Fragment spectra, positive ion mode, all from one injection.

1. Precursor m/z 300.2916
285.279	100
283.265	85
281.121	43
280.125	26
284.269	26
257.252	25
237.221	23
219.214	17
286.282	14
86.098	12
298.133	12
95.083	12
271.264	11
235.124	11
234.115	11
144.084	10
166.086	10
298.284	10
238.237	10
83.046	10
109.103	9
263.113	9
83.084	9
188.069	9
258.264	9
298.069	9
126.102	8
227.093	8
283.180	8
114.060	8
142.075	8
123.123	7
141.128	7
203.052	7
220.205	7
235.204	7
Tentative composition C18H38NO2+. RT 0.8 min.

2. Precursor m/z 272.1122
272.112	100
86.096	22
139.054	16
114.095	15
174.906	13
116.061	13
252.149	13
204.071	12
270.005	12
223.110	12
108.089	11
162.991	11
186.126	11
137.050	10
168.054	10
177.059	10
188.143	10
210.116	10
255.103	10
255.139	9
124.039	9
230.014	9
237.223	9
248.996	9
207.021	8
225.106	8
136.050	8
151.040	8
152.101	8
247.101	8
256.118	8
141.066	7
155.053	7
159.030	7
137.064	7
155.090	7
Tentative composition C10H19NNaO6+. This ion alone may not settle the call. RT 0.9 min.

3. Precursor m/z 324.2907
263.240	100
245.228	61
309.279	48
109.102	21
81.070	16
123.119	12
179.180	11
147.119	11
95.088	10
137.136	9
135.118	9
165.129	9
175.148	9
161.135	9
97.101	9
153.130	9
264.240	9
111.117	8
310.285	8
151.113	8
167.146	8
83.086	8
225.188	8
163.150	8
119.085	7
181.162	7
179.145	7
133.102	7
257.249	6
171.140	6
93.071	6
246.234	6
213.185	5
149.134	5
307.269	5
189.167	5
Tentative composition C20H38NO2+. This ion alone may not settle the call. RT 0.9 min.
Peak assignments: 81.070 C6H9+; 83.086 C6H11+; 93.071 C7H9+; 97.101 C7H13+; 109.102 C8H13+; 111.117 C8H15+; 119.085 C9H11+; 123.119 C9H15+; 133.102 C10H13+; 135.118 C10H15+; 147.119 C11H15+; 149.134 C11H17+; 151.113 C10H15O+; 165.129 C11H17O+; 171.140 C10H19O2+; 175.148 C13H19+; 179.145 C12H19O+; 179.180 C13H23+; 213.185 C13H25O2+; 245.228 C18H29+ loss of C2H9NO2; 257.249 C16H33O2+ loss of C4H5N; 263.240 C18H31O+ loss of C2H7NO

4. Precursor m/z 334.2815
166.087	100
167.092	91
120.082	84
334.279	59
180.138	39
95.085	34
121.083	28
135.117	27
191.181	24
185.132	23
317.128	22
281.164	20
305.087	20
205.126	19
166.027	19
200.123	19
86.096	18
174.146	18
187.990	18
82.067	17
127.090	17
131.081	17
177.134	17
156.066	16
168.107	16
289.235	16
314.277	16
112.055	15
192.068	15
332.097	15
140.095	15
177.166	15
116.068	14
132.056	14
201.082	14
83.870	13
Precursor loses HF to 314.277. By mass alone: 131.081 C5H11N2O2+, 120.082 C8H10N+, 86.096 C5H12N+. RT 1.2 min.

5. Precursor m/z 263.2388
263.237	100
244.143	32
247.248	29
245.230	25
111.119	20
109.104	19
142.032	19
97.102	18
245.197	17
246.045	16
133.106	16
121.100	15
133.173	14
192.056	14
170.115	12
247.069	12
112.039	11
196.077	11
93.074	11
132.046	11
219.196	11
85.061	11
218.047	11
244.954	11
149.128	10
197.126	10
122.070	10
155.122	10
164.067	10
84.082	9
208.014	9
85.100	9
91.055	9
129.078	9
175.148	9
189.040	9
Precursor loses H2O to 245.230. By mass alone: 97.102 C7H13+, 91.055 C7H7+. RT 1.4 min.

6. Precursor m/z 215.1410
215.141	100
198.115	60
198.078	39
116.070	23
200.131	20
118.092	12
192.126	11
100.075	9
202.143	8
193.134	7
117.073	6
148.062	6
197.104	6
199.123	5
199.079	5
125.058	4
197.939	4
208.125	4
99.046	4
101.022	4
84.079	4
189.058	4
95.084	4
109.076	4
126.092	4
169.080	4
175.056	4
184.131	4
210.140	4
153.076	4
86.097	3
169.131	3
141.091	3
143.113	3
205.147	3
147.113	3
Ion formula C10H19N2O3+; adduct and structure open. This scan alone may not settle the call. RT 1.5 min.

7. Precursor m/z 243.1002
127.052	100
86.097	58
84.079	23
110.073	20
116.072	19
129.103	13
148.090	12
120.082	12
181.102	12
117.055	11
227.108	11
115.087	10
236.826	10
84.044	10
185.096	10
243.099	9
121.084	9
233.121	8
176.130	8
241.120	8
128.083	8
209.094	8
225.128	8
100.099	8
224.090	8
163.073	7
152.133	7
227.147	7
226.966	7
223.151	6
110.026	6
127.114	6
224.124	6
C10H15N2O5+; most likely C10H14N2O5 as [M+H]+. No structure assigned. This scan alone may not settle the call. RT 1.7 min.
Peak assignments: 84.044 C4H6NO+; 86.097 C5H12N+; 115.087 C5H11N2O+; 116.072 C5H10NO2+; 117.055 C5H9O3+; 120.082 C8H10N+; 127.052 C5H7N2O2+; 127.114 C8H15O+; 129.103 C6H13N2O+; 163.073 C5H11N2O4+ loss of C5H4O; 243.099 C10H15N2O5+ precursor

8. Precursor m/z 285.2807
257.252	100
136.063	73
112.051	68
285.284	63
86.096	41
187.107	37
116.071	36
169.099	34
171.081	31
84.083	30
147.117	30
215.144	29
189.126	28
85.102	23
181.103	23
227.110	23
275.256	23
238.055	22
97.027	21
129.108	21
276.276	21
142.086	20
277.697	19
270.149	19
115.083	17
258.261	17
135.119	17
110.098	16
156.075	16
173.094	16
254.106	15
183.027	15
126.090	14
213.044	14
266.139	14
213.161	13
By mass alone: 85.102 C6H13+. RT 1.7 min.

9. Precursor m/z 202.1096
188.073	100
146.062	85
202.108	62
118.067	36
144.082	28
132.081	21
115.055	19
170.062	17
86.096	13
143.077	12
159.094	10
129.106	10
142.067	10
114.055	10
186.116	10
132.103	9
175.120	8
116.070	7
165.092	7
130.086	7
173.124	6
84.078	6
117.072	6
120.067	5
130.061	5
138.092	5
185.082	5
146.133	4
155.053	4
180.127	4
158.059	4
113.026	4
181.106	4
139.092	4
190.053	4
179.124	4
Tentative composition C9H16NO4+. The call may need more than this one scan. Some main peaks are unassigned, so the spectrum may be mixed. RT 1.8 min.

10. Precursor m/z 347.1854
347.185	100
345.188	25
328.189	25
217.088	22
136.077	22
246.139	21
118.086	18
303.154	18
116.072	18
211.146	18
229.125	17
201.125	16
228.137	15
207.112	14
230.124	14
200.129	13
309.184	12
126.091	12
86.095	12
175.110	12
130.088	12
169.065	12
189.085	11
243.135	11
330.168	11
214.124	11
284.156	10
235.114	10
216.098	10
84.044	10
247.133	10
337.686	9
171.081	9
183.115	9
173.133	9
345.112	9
Tentative composition C15H27N2O7+. The call may need more than this one scan. RT 1.9 min.
Peak assignments: 84.044 C4H6NO+; 116.072 C5H10NO2+; 118.086 C5H12NO2+; 126.091 C7H12NO+; 130.088 C6H12NO2+; 136.077 C8H10NO+; 169.065 C12H9O+; 171.081 C12H11O+; 173.133 C13H17+; 175.110 C7H15N2O3+; 183.115 C9H15N2O2+; 200.129 C10H18NO3+; 201.125 C9H17N2O3+; 211.146 C11H19N2O2+; 214.124 C14H16NO+; 217.088 C13H13O3+; 243.135 C11H19N2O4+; 303.154 C13H23N2O6+ loss of C2H4O; 347.185 C15H27N2O7+ precursor

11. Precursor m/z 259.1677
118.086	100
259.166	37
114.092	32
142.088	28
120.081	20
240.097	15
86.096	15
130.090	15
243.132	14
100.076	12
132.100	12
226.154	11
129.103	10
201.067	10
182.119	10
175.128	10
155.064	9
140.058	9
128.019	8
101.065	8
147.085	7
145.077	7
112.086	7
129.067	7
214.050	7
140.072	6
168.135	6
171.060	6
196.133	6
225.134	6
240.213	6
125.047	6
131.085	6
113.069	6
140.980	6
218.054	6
C12H23N2O4+; most likely C12H22N2O4 as [M+H]+. No structure assigned. This scan alone may not settle the call. RT 2.3 min.
Peak assignments: 86.096 C5H12N+; 100.076 C5H10NO+; 114.092 C6H12NO+; 118.086 C5H12NO2+; 120.081 C8H10N+; 129.067 C5H9N2O2+; 129.103 C6H13N2O+; 131.085 C10H11+; 140.072 C7H10NO2+; 142.088 C7H12NO2+; 145.077 C9H9N2+; 182.119 C10H16NO2+ loss of C2H7NO2; 196.133 C11H18NO2+ loss of CH5NO2; 259.166 C12H23N2O4+ precursor

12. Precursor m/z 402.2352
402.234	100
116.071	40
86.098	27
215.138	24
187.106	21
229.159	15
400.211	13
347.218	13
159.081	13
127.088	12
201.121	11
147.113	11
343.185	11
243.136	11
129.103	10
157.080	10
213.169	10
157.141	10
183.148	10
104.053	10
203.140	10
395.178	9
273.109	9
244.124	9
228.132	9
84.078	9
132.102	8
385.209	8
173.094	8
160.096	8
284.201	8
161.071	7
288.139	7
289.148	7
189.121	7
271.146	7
Tentative formulas, best first: C17H32N5O6+ (score 0.11, explains 78%). Precursor loses NH3 to 385.209. By mass alone: 147.113 C6H15N2O2+, 127.088 C6H11N2O+, 116.071 C5H10NO2+, 86.098 C5H12N+. RT 2.3 min.

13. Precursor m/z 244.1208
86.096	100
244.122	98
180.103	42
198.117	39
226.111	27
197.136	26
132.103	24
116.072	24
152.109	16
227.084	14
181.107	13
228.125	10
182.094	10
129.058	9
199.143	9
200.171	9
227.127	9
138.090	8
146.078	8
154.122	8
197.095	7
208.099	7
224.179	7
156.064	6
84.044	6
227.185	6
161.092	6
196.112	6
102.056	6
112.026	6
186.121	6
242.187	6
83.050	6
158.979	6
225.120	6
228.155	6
Precursor loses H2O to 226.111, CH2O2 to 198.117, CH2O2 + H2O to 180.103. By mass alone: 152.109 C9H14NO+, 116.072 C5H10NO2+, 102.056 C4H8NO2+, 86.096 C5H12N+. RT 2.4 min.

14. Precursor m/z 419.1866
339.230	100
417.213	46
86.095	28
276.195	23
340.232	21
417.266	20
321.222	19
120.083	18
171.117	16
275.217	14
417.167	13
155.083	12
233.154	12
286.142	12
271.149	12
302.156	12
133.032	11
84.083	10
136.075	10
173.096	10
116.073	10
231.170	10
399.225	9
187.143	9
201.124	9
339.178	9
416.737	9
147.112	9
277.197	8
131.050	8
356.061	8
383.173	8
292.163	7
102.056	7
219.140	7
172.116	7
Precursor loses SO3 to 339.230. By mass alone: 147.112 C6H15N2O2+, 102.056 C4H8NO2+. RT 2.4 min.

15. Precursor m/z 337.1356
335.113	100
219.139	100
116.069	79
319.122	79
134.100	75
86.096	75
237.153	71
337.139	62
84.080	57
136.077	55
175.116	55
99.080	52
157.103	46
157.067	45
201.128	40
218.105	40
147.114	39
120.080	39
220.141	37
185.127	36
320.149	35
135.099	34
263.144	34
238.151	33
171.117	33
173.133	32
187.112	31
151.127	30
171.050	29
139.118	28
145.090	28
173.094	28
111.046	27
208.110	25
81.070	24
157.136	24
By mass alone: 157.136 C8H17N2O+, 157.103 C12H13+, 136.077 C8H10NO+, 111.046 C6H7O2+, 86.096 C5H12N+, 84.080 C5H10N+. RT 2.4 min.

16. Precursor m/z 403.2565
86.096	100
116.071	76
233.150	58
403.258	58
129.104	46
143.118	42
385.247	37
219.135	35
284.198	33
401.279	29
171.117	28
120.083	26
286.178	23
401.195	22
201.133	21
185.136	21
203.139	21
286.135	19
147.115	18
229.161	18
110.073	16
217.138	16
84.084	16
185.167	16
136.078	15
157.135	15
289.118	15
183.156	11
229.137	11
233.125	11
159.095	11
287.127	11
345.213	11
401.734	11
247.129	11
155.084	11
Tentative composition C18H35N4O6+. This ion alone may not settle the call. RT 2.5 min.
Peak assignments: 86.096 C5H12N+; 116.071 C5H10NO2+; 129.104 C6H13N2O+; 136.078 C8H10NO+; 143.118 C7H15N2O+; 157.135 C8H17N2O+; 171.117 C13H15+; 185.167 C10H21N2O+; 203.139 C9H19N2O3+; 219.135 C9H19N2O4+; 229.161 C16H21O+; 233.125 C8H17N4O4+; 233.150 C10H21N2O4+; 247.129 C10H19N2O5+; 284.198 C14H26N3O3+; 286.178 C13H24N3O4+; 287.127 C12H19N2O6+; 345.213 C15H29N4O5+ loss of C3H6O; 385.247 C18H33N4O5+ loss of H2O; 403.258 C18H35N4O6+ precursor

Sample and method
Source: Mus musculus
Acquired on: maXis
Sample: extract: ethanol-water (9:1); method: reverse phase C18, ESI positive, maXis Impact HD; antibiotics: none; material: feces; genotype: Cd8a knockout; treatment: high-fat diet; time: 11 months; strain: C57Bl/6; health: NASH, HCC, CD8KO
Study: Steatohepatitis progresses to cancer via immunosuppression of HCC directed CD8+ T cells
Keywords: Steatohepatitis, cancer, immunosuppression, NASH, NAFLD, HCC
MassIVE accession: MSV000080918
